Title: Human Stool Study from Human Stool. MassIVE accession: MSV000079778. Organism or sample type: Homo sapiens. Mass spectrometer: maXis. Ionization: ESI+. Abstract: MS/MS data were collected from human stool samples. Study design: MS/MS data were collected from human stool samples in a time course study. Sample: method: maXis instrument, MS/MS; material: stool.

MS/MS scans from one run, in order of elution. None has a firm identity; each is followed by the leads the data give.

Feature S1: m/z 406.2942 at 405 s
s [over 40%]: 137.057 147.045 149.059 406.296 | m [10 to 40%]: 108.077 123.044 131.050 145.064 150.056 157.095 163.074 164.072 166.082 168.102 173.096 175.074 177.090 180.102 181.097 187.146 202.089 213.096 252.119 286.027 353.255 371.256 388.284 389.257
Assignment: Ion formula probably C24H40NO4+. Estimated probability 0.86.
Peak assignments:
  m/z 406.296 C24H40NO4+ (precursor)
  m/z 388.284 C24H38NO3+
  m/z 371.256 C24H35O3+
  m/z 202.089 C12H12NO2+
  m/z 187.146 C14H19+
  m/z 180.102 C10H14NO2+
  m/z 177.090 C11H13O2+
  m/z 175.074 C11H11O2+
  m/z 173.096 C12H13O+
  m/z 168.102 C9H14NO2+
  m/z 164.072 C9H10NO2+
  m/z 163.074 C10H11O2+
  m/z 150.056 C8H8NO2+
  m/z 149.059 C9H9O2+
  m/z 147.045 C9H7O2+
  m/z 145.064 C10H9O+
  m/z 131.050 C9H7O+
  m/z 123.044 C7H7O2+

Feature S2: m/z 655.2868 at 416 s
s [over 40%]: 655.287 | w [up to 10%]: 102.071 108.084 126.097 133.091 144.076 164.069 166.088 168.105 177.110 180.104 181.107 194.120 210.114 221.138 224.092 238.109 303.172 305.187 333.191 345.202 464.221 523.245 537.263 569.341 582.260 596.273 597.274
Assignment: Precursor loses C5H8O4 to 523.245.

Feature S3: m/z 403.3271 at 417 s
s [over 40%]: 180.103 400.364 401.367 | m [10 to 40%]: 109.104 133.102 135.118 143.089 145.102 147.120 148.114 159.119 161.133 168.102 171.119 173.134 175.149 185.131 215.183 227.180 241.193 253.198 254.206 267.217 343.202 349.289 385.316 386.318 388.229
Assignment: Precursor loses H2O to 385.316. Fragments with one fitting formula: 135.118 C10H15+.

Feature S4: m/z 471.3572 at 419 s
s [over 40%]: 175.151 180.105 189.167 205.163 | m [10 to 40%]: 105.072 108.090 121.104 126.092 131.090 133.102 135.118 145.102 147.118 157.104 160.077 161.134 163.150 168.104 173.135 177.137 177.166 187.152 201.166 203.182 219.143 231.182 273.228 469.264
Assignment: Fragments with one fitting formula: 163.150 C12H19+, 135.118 C10H15+.

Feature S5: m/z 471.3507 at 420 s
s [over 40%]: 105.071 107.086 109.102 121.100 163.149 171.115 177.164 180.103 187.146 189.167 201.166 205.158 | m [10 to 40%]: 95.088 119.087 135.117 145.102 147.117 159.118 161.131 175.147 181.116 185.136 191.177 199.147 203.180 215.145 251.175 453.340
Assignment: Ion formula probably C30H47O4+. Estimated probability 0.83.
Peak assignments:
  m/z 453.340 C30H45O3+
  m/z 215.145 C15H19O+
  m/z 205.158 C14H21O+
  m/z 203.180 C15H23+
  m/z 201.166 C15H21+
  m/z 199.147 C15H19+
  m/z 187.146 C14H19+
  m/z 177.164 C13H21+
  m/z 175.147 C13H19+
  m/z 171.115 C13H15+
  m/z 163.149 C12H19+
  m/z 161.131 C12H17+
  m/z 159.118 C12H15+
  m/z 147.117 C11H15+
  m/z 145.102 C11H13+
  m/z 135.117 C10H15+
  m/z 121.100 C9H13+
  m/z 119.087 C9H11+
  m/z 109.102 C8H13+
  m/z 107.086 C8H11+
  m/z 105.071 C8H9+

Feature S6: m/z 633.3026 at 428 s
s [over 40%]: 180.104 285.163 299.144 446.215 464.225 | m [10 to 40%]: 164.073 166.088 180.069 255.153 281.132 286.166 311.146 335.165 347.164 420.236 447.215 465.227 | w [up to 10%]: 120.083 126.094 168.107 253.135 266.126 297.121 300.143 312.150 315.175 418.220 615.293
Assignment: Candidate ion formulas, none certain: C32H45N2O11+, score 0.22.

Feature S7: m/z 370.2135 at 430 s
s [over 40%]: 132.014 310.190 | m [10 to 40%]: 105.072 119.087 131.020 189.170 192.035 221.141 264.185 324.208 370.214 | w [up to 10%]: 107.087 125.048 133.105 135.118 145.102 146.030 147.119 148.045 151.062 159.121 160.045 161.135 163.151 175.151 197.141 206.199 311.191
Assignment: Precursor loses CH2O2 to 324.208, C2H4O2 to 310.190. Fragments with one fitting formula: 135.118 C10H15+, 107.087 C8H11+.

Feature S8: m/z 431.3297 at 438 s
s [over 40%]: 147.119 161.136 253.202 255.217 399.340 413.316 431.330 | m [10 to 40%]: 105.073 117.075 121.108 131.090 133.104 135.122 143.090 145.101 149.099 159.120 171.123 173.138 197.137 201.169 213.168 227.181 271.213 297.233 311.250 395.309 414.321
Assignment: Precursor loses 2 H2O to 395.309. Candidate ion formulas, none certain: C23H47N2O3S+, score 0.21.
